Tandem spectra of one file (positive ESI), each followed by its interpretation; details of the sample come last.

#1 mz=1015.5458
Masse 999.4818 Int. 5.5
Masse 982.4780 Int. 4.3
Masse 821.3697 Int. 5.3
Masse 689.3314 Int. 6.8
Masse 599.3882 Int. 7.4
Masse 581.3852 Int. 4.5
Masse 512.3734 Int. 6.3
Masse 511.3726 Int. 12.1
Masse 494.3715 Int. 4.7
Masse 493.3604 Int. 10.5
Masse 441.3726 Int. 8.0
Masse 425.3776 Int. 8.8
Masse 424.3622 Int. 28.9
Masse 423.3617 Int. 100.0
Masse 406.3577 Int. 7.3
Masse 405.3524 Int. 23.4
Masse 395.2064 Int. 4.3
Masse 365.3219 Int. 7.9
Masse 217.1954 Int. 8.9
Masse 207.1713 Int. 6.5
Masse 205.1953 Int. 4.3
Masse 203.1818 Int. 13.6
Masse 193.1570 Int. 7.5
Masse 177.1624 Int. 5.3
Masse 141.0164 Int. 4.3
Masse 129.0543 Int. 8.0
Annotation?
Ion C51H83O20+, likely [M+H]+ of C51H82O20; structure open. (p = 0.87). Retention time: 343 s.
Fragment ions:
  129.0543 C6H9O3+
  141.0164 C6H5O4+
  177.1624 C13H21+
  193.1570 C13H21O+
  205.1953 C15H25+
  217.1954 C16H25+
  365.3219 C27H41+
  395.2064 C21H31O7+
  423.3617 C30H47O+
  425.3776 C30H49O+
  441.3726 C30H49O2+
  511.3726 C33H51O4+
  599.3882 C36H55O7+
  689.3314 C33H53O15+
  821.3697 C38H61O19+

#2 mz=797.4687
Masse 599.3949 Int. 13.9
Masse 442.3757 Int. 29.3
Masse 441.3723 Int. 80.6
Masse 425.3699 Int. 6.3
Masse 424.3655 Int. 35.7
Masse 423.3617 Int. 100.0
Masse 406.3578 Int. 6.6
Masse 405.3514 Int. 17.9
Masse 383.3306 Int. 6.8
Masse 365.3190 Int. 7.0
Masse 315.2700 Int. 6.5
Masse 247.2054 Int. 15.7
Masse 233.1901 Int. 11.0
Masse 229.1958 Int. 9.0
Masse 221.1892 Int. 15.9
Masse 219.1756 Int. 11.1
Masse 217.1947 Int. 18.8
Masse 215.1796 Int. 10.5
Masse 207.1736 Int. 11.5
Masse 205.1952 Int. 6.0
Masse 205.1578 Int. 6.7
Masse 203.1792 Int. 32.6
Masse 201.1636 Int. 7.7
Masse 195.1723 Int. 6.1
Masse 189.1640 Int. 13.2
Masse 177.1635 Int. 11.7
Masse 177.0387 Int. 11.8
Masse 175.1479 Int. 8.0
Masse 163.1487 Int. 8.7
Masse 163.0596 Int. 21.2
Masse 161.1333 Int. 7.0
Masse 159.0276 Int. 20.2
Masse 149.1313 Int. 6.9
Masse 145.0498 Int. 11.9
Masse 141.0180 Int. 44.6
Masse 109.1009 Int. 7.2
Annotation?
[M+H]+ of C42H68O14; a weak lead is Soyasaponin III, CC1(C)CC(O)C2(C)CCC3(C)C(=CCC4C5(C)CCC(OC6OC(C(=O)O)C(O)C(O)C6OC6OC(CO)C(O)C(O)C6O)C(C)(CO)C5CCC43C)C2C1 or something close to it. (p = 0.69). Retention time: 346 s.
Candidates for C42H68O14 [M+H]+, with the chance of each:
  Soyasaponin III, CC1(C)CC(O)C2(C)CCC3(C)C(=CCC4C5(C)CCC(OC6OC(C(=O)O)C(O)C(O)C6OC6OC(CO)C(O)C(O)C6O)C(C)(CO)C5CCC43C)C2C1 69%
  CC1(C)CC2C3=CCC4C5(C)CCC(OC6OC(C(=O)O)C(O)C(O)C6OC6OC(CO)C(O)C(O)C6O)C(C)(CO)C5CCC4(C)C3(C)CCC2(C)CC1O 7%
  something else 24%
Fragment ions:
  109.1009 C8H13+
  141.0180 C6H5O4+
  145.0498 C6H9O4+
  149.1313 C11H17+
  159.0276 C6H7O5+
  161.1333 C12H17+
  163.0596 C6H11O5+
  163.1487 C12H19+
  175.1479 C13H19+
  177.0387 C6H9O6+
  177.1635 C13H21+
  189.1640 C14H21+
  195.1723 C13H23O+
  201.1636 C15H21+
  203.1792 C15H23+
  205.1578 C14H21O+
  205.1952 C15H25+
  207.1736 C14H23O+
  215.1796 C16H23+
  217.1947 C16H25+
  221.1892 C15H25O+
  229.1958 C17H25+
  233.1901 C16H25O+
  247.2054 C17H27O+
  365.3190 C27H41+
  383.3306 C27H43O+
  405.3514 C30H45+
  423.3617 C30H47O+
  441.3723 C30H49O2+

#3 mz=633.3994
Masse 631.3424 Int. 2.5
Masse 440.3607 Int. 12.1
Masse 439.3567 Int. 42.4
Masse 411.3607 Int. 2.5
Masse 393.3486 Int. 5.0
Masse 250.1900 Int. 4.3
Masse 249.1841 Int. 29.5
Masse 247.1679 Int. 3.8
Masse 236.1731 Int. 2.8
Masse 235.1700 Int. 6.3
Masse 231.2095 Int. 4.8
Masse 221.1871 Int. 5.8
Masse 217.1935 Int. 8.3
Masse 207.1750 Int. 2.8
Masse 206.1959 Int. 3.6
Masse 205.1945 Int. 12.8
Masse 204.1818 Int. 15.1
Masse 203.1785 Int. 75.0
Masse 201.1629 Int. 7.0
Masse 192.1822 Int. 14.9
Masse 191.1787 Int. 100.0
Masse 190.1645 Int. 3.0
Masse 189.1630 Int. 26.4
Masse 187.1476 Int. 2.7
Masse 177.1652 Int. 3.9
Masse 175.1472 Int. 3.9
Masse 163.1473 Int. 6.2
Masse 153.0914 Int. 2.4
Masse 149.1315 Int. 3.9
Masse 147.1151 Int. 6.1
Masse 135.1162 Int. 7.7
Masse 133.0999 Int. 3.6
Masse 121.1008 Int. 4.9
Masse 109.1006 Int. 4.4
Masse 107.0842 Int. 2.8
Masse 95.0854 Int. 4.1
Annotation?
[M+H]+ of C36H56O9; probably Calenduloside E, CC1(C)CCC2(C(=O)O)CCC3(C)C(=CCC4C5(C)CCC(OC6OC(C(=O)O)C(O)C(O)C6O)C(C)(C)C5CCC43C)C2C1 or a near isomer. (p = 0.79). Retention time: 322 s.
Candidates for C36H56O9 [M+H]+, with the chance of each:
  Calenduloside E, CC1(C)CCC2(C(=O)O)CCC3(C)C(=CCC4C5(C)CCC(OC6OC(C(=O)O)C(O)C(O)C6O)C(C)(C)C5CCC43C)C2C1 79%
  CC1CCC2(C(=O)O)CCC3(C)C(=CCC4C5(C)CCC(OC(=O)C(O)C(O)C(O)C(O)C=O)C(C)(C)C5CCC43C)C2C1C 4%
  something else 17%
Fragment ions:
  95.0854 C7H11+
  109.1006 C8H13+
  121.1008 C9H13+
  135.1162 C10H15+
  147.1151 C11H15+
  163.1473 C12H19+
  189.1630 C14H21+
  191.1787 C14H23+
  201.1629 C15H21+
  203.1785 C15H23+
  205.1945 C15H25+
  217.1935 C16H25+
  221.1871 C15H25O+
  231.2095 C17H27+
  235.1700 C15H23O2+
  249.1841 C16H25O2+
  393.3486 C29H45+
  439.3567 C30H47O2+

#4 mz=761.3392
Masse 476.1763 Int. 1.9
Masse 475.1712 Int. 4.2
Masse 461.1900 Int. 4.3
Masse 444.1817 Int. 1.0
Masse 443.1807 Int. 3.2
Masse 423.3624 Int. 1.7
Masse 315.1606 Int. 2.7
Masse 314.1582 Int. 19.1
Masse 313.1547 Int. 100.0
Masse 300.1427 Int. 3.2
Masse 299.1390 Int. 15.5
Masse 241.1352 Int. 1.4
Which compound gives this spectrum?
Ion C40H49N4O11+, likely [M+H]+ of C40H48N4O11; structure open. (p = 0.77). Retention time: 350 s.

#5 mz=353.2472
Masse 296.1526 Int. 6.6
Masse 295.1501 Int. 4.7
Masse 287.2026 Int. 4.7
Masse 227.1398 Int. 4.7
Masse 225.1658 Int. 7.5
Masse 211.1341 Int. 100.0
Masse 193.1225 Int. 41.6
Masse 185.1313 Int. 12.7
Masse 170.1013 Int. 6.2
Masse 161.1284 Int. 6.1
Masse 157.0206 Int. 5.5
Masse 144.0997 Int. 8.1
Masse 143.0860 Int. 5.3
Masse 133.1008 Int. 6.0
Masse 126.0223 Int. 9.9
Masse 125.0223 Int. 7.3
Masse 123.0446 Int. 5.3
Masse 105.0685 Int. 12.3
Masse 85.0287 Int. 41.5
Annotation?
Low-mass fragments fit 133.1008 C10H13+, 85.0287 C4H5O2+. Retention time: 319 s.

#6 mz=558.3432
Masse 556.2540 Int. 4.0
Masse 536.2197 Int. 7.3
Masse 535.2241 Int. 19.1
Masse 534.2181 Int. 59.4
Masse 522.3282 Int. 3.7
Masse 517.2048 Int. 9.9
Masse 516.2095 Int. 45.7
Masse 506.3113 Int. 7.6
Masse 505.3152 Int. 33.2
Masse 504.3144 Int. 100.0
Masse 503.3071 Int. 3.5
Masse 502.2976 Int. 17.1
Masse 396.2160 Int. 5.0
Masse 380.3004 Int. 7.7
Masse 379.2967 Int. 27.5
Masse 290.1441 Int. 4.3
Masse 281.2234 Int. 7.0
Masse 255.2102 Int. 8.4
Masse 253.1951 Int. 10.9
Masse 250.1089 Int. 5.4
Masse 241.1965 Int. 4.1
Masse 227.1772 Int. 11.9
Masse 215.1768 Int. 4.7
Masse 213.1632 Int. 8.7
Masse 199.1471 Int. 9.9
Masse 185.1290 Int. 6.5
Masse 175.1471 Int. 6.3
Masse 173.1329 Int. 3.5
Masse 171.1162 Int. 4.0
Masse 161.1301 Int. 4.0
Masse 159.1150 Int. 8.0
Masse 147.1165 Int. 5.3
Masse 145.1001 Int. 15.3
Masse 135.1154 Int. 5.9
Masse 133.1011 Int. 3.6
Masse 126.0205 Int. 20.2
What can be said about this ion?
[M+H]+ of C29H51NO7S; a weak lead is CC(CCCC(C)C1CCC2C3C(O)CC4CC(O)CCC4(C)C3CC(O)C12C)C(=O)NCCS(=O)(=O)O or something close to it. (p = 0.52). Retention time: 330 s.
Candidates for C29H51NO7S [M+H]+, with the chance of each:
  CC(CCCC(C)C1CCC2C3C(O)CC4CC(O)CCC4(C)C3CC(O)C12C)C(=O)NCCS(=O)(=O)O 44%
  something else 56%
Fragment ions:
  126.0205 C2H8NO3S+
  135.1154 C10H15+
  145.1001 C11H13+
  147.1165 C11H15+
  159.1150 C12H15+
  175.1471 C13H19+
  199.1471 C15H19+
  213.1632 C16H21+
  215.1768 C16H23+
  227.1772 C17H23+
  241.1965 C15H29S+
  250.1089 C10H20NO4S+
  255.2102 C19H27+
  281.2234 C21H29+
  379.2967 C27H39O+
  504.3144 C29H46NO4S+ (3 H2O lost)
  506.3113 C25H48NO7S+ (C4H4 lost)

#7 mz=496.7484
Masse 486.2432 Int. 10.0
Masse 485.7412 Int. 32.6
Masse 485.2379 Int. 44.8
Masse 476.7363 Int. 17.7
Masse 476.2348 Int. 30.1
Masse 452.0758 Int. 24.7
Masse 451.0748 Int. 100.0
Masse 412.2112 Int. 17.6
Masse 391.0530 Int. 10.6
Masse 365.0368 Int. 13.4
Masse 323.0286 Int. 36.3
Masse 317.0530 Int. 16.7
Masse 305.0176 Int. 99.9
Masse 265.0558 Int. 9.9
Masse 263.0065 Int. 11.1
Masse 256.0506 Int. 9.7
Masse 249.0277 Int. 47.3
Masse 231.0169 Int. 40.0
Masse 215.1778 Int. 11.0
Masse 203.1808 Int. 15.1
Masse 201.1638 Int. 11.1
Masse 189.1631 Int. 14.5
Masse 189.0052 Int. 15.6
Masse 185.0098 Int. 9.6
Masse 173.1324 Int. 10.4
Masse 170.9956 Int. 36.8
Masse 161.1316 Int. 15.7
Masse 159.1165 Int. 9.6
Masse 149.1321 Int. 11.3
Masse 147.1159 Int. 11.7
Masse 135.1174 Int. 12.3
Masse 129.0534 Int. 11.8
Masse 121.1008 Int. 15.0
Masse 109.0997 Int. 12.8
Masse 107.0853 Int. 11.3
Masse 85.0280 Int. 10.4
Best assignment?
Low-mass fragments fit 173.1324 C13H17+, 159.1165 C12H15+, 149.1321 C11H17+, 135.1174 C10H15+, 121.1008 C9H13+, 107.0853 C8H11+, 85.0280 C4H5O2+. Retention time: 345 s.

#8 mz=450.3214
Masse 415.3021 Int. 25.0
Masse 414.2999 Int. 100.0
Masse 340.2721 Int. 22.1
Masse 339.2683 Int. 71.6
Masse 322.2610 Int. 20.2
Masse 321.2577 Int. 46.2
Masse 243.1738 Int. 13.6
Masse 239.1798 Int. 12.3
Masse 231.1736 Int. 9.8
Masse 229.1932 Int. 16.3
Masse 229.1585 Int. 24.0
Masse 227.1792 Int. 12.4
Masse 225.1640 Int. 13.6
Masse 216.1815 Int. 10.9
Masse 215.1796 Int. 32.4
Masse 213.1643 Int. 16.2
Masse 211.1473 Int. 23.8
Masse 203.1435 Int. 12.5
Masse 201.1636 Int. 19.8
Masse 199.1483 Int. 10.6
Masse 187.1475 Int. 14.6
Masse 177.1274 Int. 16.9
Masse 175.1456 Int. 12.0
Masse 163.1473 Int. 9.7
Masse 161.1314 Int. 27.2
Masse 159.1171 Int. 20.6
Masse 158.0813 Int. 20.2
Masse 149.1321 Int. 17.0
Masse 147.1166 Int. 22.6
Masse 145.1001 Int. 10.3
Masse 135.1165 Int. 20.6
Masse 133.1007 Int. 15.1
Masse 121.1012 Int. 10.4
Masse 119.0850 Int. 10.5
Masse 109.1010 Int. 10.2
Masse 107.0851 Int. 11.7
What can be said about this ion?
Likely Glycoursodeoxycholic acid, CC(CCC(=O)NCC(=O)O)C1CCC2C3C(O)CC4CC(O)CCC4(C)C3CCC12C (C26H43NO5, [M+H]+). (p = 0.82). Retention time: 347 s.
Candidates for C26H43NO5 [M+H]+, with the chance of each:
  Glycoursodeoxycholic acid, CC(CCC(=O)NCC(=O)O)C1CCC2C3C(O)CC4CC(O)CCC4(C)C3CCC12C 82%
  glycodeoxycholic acid, CC(CCC(=O)NCC(=O)O)C1CCC2C3CCC4CC(O)CCC4(C)C3CC(O)C12C 3%
  something else 15%
Fragment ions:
  107.0851 C8H11+
  109.1010 C8H13+
  119.0850 C9H11+
  121.1012 C9H13+
  133.1007 C10H13+
  135.1165 C10H15+
  145.1001 C11H13+
  147.1166 C11H15+
  149.1321 C11H17+
  158.0813 C7H12NO3+
  159.1171 C12H15+
  161.1314 C12H17+
  163.1473 C12H19+
  177.1274 C12H17O+
  187.1475 C14H19+
  199.1483 C15H19+
  201.1636 C15H21+
  203.1435 C14H19O+
  211.1473 C16H19+
  213.1643 C16H21+
  215.1796 C16H23+
  225.1640 C17H21+
  227.1792 C17H23+
  229.1585 C16H21O+
  229.1932 C17H25+
  231.1736 C16H23O+
  239.1798 C18H23+
  243.1738 C17H23O+
  321.2577 C24H33+
  339.2683 C24H35O+
  414.2999 C26H40NO3+ (2 H2O lost)

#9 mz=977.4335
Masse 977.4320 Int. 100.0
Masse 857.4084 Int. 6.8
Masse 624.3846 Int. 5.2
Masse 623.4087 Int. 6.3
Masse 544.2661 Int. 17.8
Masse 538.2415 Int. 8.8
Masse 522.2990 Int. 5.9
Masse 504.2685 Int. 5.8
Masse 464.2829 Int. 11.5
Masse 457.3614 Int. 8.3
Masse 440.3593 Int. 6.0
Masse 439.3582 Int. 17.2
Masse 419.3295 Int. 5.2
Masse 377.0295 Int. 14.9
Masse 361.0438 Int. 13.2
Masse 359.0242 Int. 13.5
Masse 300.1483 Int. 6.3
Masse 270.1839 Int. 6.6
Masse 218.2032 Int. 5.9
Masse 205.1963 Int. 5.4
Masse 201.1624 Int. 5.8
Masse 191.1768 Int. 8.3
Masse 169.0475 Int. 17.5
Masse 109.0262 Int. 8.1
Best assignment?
[M+Na]+ of C47H70O20; a weak lead is CC1(C)CCC2(C(=O)OC3OC(CO)C(O)C(O)C3O)CCC3(C)C(=CCC4C5(C)CCC(OC6OC(C(=O)O)C(O)C7OC(O)(C(=O)O)C(OCC(=O)O)OC67)C(C)(C)C5CCC43C)C2C1 or something close to it. A better scan would help confirm this. (p = 0.51). Retention time: 319 s.
Candidates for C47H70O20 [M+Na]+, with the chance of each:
  CC1(C)CCC2(C(=O)OC3OC(CO)C(O)C(O)C3O)CCC3(C)C(=CCC4C5(C)CCC(OC6OC(C(=O)O)C7OC(O)(C(=O)O)C(OCC(=O)O)OC7C6O)C(C)(C)C5CCC43C)C2C1 19%
  CC1(C)CCC2(C(=O)OC3OC(CO)C(O)C(O)C3O)CCC3(C)C(=CCC4C5(C)CCC(OC6OC(C(=O)O)C(O)C7OC(O)(C(=O)O)C(OCC(=O)O)OC67)C(C)(C)C5CCC43C)C2C1 12%
  something else 69%
Fragment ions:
  109.0262 C4H6NaO2+
  201.1624 C15H21+
  359.0242 C13H11O12+
  439.3582 C30H47O2+
  977.4320 C47H70NaO20+ precursor

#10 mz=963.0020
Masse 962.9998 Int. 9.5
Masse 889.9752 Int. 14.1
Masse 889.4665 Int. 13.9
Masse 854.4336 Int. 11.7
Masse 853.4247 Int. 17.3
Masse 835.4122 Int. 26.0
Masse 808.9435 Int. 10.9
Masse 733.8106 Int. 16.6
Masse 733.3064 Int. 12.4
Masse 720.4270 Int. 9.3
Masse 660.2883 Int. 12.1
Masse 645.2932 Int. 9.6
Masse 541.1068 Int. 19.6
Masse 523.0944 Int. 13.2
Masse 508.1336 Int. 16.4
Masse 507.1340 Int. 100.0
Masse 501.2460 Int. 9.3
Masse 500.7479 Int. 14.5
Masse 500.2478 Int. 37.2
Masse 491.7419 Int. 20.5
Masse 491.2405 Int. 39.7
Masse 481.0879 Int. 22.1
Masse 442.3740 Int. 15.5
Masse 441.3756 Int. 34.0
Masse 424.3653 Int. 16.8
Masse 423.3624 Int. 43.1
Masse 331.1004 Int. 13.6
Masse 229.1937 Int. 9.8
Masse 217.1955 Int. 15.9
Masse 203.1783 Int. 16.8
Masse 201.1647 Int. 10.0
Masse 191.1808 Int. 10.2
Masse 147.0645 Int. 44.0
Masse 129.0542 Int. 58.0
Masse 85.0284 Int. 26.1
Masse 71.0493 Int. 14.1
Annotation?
Low-mass fragments fit 85.0284 C4H5O2+. Retention time: 340 s.

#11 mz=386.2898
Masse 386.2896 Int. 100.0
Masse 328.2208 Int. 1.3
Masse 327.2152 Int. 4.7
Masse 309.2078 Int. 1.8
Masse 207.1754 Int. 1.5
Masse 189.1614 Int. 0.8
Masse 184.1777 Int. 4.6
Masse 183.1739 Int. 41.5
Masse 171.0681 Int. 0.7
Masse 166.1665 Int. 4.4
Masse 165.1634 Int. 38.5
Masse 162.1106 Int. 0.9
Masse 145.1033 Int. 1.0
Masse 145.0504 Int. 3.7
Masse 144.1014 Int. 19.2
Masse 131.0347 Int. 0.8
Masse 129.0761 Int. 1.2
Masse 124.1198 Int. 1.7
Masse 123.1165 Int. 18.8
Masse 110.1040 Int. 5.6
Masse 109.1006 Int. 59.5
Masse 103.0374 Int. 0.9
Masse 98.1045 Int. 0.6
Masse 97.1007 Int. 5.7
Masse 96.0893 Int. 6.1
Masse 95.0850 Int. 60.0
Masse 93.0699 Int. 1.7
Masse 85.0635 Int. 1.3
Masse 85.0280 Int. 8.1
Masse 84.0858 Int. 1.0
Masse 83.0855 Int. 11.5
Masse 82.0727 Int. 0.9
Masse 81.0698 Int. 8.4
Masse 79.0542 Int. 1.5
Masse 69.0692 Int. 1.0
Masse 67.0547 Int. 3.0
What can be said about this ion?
Ion C21H40NO5+, likely [M+H]+ of C21H39NO5; structure open. (p = 0.85). Retention time: 340 s.
Fragment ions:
  67.0547 C5H7+
  81.0698 C6H9+
  83.0855 C6H11+
  85.0280 C4H5O2+
  95.0850 C7H11+
  97.1007 C7H13+
  109.1006 C8H13+
  123.1165 C9H15+
  144.1014 C7H14NO2+
  145.0504 C6H9O4+
  165.1634 C12H21+
  183.1739 C12H23O+
  327.2152 C18H31O5+ (C3H9N lost)
  386.2896 C21H40NO5+ precursor

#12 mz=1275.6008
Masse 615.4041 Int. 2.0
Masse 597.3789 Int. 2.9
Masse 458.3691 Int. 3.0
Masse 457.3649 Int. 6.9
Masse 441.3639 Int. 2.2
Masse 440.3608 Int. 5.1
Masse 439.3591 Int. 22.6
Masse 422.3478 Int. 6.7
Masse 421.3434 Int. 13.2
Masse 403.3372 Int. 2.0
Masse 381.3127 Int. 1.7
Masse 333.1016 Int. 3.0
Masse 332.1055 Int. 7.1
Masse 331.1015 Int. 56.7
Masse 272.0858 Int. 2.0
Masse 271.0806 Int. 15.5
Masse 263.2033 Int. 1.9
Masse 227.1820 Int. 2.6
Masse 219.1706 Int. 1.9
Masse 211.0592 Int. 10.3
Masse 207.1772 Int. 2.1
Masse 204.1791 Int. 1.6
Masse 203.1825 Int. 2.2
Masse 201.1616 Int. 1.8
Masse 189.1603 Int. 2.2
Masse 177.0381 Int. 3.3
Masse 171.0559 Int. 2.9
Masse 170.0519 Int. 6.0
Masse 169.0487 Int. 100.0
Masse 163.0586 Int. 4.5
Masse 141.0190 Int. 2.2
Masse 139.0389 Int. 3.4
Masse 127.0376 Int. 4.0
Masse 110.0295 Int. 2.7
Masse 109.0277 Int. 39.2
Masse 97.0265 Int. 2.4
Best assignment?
[M+H]+ of C61H94O28; probably Soyasaponin Af, CC(=O)OCC1OC(OC2C(O)COC(OC3C(O)C(C)(C)CC4C5=CCC6C7(C)CCC(OC8OC(C(=O)O)C(O)C(O)C8OC8OC(CO)C(O)C(O)C8O)C(C)(CO)C7CCC6(C)C5(C)CCC43C)C2O)C(OC(C)=O)C(OC(C)=O)C1OC(C)=O or a near isomer. Likely class: Organooxygen compounds. (p = 0.78). Retention time: 327 s.
Candidates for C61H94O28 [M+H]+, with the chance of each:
  Soyasaponin Af, CC(=O)OCC1OC(OC2C(O)COC(OC3C(O)C(C)(C)CC4C5=CCC6C7(C)CCC(OC8OC(C(=O)O)C(O)C(O)C8OC8OC(CO)C(O)C(O)C8O)C(C)(CO)C7CCC6(C)C5(C)CCC43C)C2O)C(OC(C)=O)C(OC(C)=O)C1OC(C)=O 78%
  something else 22%
Fragment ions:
  109.0277 C6H5O2+
  127.0376 C6H7O3+
  163.0586 C6H11O5+
  169.0487 C8H9O4+
  211.0592 C10H11O5+
  271.0806 C12H15O7+
  331.1015 C14H19O9+
  421.3434 C30H45O+
  439.3591 C30H47O2+
  457.3649 C30H49O3+

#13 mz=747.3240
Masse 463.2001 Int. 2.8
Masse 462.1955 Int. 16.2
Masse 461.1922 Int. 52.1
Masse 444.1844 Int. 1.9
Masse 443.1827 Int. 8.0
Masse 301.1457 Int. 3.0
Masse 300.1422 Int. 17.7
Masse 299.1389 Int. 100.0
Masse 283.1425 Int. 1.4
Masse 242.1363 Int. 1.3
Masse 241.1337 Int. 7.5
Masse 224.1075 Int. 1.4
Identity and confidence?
[M+H]+ of C39H46N4O11; a weak lead is C=CC1=C(C)C(=Cc2[nH]c(Cc3[nH]c(C=C4NC(=O)C(C)=C4C=C)c(C)c3CCC(=O)OCC3OC(O)C(O)C(O)C3O)c(CCC(=O)O)c2C)NC1=O or something close to it. (p = 0.52). Retention time: 351 s.
Candidates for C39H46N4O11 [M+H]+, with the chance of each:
  C=CC1=C(C)C(=Cc2[nH]c(Cc3[nH]c(C=C4NC(=O)C(C)=C4C=C)c(C)c3CCC(=O)OCC3OC(O)C(O)C(O)C3O)c(CCC(=O)O)c2C)NC1=O 8%
  C=CC1=C(C)C(=Cc2[nH]c(Cc3[nH]c(C=C4NC(=O)C(C)=C4C=C)c(C)c3CCC(=O)O)c(CCC(=O)OC3OC(CO)C(O)C(O)C3O)c2C)NC1=O 8%
  C=CC1=C(C)C(=Cc2[nH]c(Cc3[nH]c(C=C4NC(=O)C(C)=C4C=C)c(C)c3CCC(=O)O)c(CCC(=O)OC3C(O)OC(CO)C(O)C3O)c2C)NC1=O (in silico) 3%
  something else 81%
Fragment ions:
  241.1337 C15H17N2O+

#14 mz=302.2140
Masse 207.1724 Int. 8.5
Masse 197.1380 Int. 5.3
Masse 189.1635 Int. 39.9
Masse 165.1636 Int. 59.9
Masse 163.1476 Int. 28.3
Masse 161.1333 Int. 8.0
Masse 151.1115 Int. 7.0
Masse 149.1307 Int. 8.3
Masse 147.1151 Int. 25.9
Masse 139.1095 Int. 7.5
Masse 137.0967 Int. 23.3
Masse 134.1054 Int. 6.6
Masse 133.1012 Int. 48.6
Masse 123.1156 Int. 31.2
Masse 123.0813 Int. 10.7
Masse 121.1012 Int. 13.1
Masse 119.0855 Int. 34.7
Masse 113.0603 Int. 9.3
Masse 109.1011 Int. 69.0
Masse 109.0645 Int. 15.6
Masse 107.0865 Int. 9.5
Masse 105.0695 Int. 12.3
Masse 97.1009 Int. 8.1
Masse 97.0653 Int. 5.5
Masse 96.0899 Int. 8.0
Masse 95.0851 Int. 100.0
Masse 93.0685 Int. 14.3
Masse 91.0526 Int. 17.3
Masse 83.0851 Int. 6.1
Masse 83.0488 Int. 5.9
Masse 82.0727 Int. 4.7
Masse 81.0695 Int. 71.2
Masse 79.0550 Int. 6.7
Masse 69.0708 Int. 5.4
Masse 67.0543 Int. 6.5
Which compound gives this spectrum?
Best ion formula, uncertain: C16H32NO2S+. (p = 0.81). Retention time: 343 s.
Fragment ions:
  67.0543 C5H7+
  69.0708 C5H9+
  79.0550 C6H7+
  81.0695 C6H9+
  83.0488 C5H7O+
  83.0851 C6H11+
  91.0526 C7H7+
  93.0685 C7H9+
  95.0851 C7H11+
  97.0653 C6H9O+
  97.1009 C7H13+
  105.0695 C8H9+
  107.0865 C8H11+
  109.0645 C7H9O+
  109.1011 C8H13+
  113.0603 C6H9O2+
  119.0855 C9H11+
  121.1012 C9H13+
  123.0813 C8H11O+
  123.1156 C9H15+
  133.1012 C10H13+
  137.0967 C9H13O+
  147.1151 C11H15+
  149.1307 C11H17+
  151.1115 C10H15O+
  163.1476 C12H19+
  165.1636 C12H21+
  189.1635 C14H21+
  207.1724 C14H23O+ (C2H9NOS lost)

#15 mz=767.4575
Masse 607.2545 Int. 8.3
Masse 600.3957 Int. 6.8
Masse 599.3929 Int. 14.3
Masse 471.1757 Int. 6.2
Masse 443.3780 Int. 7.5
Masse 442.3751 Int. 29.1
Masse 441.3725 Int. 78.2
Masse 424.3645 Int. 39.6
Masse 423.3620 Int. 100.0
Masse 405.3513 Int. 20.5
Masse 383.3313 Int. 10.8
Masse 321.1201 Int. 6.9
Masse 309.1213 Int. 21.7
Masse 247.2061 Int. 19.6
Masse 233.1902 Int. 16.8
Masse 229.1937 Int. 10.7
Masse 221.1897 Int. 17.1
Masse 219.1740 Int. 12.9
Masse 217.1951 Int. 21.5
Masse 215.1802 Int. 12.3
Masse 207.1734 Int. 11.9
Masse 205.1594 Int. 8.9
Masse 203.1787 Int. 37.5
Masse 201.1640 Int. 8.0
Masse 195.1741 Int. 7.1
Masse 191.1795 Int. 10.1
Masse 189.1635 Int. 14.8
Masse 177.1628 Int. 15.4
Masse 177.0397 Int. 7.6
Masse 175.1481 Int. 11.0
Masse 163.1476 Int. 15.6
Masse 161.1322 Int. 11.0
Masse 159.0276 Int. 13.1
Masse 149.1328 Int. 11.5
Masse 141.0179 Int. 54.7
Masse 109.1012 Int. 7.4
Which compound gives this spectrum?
[M+H]+ of C41H66O13; probably Soyasaponin IV, CC1(C)CC(O)C2(C)CCC3(C)C(=CCC4C5(C)CCC(OC6OC(C(=O)O)C(O)C(O)C6OC6OCC(O)C(O)C6O)C(C)(CO)C5CCC43C)C2C1 or a near isomer. (p = 0.84). Retention time: 349 s.
Candidates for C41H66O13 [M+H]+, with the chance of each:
  Soyasaponin IV, CC1(C)CC(O)C2(C)CCC3(C)C(=CCC4C5(C)CCC(OC6OC(C(=O)O)C(O)C(O)C6OC6OCC(O)C(O)C6O)C(C)(CO)C5CCC43C)C2C1 31%
  CC1(C)CC(O)C2(C)CCC3(C)C(=CCC4C5(C)CCC(OC6OC(C(=O)O)C(O)C(O)C6OC6OC(CO)C(O)C6O)C(C)(CO)C5CCC43C)C2C1 5%
  something else 64%
Fragment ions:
  109.1012 C8H13+
  141.0179 C6H5O4+
  149.1328 C11H17+
  159.0276 C6H7O5+
  161.1322 C12H17+
  163.1476 C12H19+
  175.1481 C13H19+
  177.0397 C6H9O6+
  177.1628 C13H21+
  189.1635 C14H21+
  191.1795 C14H23+
  195.1741 C13H23O+
  201.1640 C15H21+
  203.1787 C15H23+
  205.1594 C14H21O+
  207.1734 C14H23O+
  215.1802 C16H23+
  217.1951 C16H25+
  219.1740 C15H23O+
  221.1897 C15H25O+
  229.1937 C17H25+
  233.1902 C16H25O+
  247.2061 C17H27O+
  383.3313 C27H43O+
  405.3513 C30H45+
  423.3620 C30H47O+
  441.3725 C30H49O2+

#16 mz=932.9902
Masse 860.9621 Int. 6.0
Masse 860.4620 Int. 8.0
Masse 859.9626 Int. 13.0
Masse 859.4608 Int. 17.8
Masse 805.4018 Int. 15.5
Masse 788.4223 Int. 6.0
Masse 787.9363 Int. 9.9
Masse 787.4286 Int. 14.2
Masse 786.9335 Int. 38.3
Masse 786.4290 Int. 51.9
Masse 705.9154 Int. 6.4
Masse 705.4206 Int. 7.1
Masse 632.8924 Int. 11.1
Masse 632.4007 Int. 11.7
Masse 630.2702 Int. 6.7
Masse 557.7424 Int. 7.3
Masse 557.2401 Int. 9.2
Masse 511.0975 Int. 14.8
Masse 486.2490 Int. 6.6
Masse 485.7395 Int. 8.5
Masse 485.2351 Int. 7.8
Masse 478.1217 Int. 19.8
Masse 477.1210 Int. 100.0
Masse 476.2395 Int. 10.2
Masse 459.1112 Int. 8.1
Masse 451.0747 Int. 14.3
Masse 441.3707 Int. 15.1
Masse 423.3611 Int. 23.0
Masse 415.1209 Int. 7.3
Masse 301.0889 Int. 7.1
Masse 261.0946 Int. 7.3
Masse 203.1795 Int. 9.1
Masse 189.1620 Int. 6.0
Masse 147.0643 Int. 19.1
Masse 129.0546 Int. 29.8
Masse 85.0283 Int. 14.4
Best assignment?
Losses from the precursor: C6H10O4 to 786.9335. Low-mass fragments fit 85.0283 C4H5O2+. Retention time: 345 s.

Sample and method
Organism or sample type: Acinonyx jubatus
MS platform: maXis
Sample metadata: method: C18 positive ESI maXis; treatment: original diet (Special Beef); material: feces; health: healthy
Project: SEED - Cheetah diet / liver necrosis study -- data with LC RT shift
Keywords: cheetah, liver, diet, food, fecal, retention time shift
